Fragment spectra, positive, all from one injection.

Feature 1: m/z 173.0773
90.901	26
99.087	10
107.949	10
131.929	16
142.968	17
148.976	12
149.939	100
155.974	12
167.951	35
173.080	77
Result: Ion formula probably C6H14NaO4+. This scan alone may not settle the call. Much of the strong signal is not assigned to this ion. tR 11.3 min.

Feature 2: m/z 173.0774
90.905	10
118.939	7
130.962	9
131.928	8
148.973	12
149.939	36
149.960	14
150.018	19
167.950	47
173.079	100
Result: Ion formula probably C6H14NaO4+. This scan alone may not settle the call. Much of the strong signal is not assigned to this ion. tR 11.3 min.

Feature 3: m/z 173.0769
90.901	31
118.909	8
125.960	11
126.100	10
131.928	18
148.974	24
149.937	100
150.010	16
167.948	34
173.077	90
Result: Reads as inorganic or metal-containing ion. This scan alone may not settle the call. tR 11.3 min.

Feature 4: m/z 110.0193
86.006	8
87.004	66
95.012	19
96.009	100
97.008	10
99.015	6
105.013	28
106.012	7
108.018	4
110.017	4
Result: Probably not a sample metabolite as such: magnesium adduct ion, MgC2H4N3O+. This scan alone may not settle the call. tR 11.4 min.

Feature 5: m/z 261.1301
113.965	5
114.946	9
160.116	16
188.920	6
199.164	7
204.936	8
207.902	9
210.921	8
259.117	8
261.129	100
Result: Ion formula probably C10H22NaO6+. This ion alone may not settle the call. tR 11.4 min.

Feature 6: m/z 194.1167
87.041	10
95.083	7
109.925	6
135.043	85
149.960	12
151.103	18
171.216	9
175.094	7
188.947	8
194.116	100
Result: Candidate ion formulas, none certain: C11H16NO2+ (26% of fragment height). Precursor loses C3H9N to 135.043. tR 11.4 min.

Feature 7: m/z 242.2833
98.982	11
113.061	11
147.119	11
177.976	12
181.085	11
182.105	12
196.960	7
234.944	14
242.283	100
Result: Ion formula probably C16H36N+. This scan alone may not settle the call. tR 11.5 min.

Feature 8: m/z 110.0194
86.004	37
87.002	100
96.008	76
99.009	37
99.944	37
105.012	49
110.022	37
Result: Probably not a sample metabolite as such: magnesium adduct ion, MgC2H4N3O+. This scan alone may not settle the call. tR 11.6 min.

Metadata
Mass spectrometer: maXis
Sample: run type: blank; method: RP C18 LC-MS/MS positive, maXis qTOF
Data set: AMG 500 antibiotics 09222016
Tags: Fecal, American Gut, antibiotic
